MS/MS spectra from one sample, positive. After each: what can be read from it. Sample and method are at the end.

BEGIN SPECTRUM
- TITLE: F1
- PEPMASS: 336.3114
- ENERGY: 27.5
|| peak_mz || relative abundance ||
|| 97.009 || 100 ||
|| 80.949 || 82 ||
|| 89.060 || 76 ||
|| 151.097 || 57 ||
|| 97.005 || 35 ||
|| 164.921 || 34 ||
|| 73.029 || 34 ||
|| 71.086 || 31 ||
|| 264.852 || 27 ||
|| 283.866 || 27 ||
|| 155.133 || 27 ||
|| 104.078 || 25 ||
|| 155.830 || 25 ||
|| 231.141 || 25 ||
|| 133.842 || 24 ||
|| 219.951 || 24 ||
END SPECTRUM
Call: Composition C18H42NO4+; not identified further. This scan alone may not settle the call. Some main peaks are unassigned, so the spectrum may be mixed. The spectrum may be mixed. tR 0.2 min.

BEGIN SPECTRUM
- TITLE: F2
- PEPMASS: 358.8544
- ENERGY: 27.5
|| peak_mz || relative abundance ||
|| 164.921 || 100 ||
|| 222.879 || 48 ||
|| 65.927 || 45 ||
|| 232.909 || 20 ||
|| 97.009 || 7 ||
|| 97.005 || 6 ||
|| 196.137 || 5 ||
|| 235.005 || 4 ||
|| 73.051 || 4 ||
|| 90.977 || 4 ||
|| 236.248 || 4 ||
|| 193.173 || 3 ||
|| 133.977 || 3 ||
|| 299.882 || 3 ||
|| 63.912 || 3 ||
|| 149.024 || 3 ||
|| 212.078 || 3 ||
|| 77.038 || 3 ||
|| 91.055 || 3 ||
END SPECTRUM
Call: Reads as inorganic or metal-containing ion. Estimated probability 0.80. The spectrum may be mixed. tR 0.2 min.

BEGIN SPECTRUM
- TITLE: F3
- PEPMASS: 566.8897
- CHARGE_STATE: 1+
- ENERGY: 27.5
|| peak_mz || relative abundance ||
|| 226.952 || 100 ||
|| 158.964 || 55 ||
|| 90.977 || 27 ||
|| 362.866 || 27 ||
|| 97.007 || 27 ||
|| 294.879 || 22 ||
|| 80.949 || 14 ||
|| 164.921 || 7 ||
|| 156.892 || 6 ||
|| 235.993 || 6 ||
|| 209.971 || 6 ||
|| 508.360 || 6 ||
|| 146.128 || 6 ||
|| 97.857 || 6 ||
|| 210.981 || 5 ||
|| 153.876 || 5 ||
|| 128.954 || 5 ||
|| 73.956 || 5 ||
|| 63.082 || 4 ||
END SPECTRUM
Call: Reads as inorganic or metal-containing ion. Estimated probability 0.80. tR 0.2 min.

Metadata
Organism or sample type: Homo sapiens
Instrument: Thermo Q Exactive Orbitrap
Sample metadata: strain: TERT-hWA; material: Adipocyte spheroids; treatment: adipogenic differentiation cocktail; extract: ACN phase; time: day 19; method: ACN phase; reversed phase C18; positive mode
Study: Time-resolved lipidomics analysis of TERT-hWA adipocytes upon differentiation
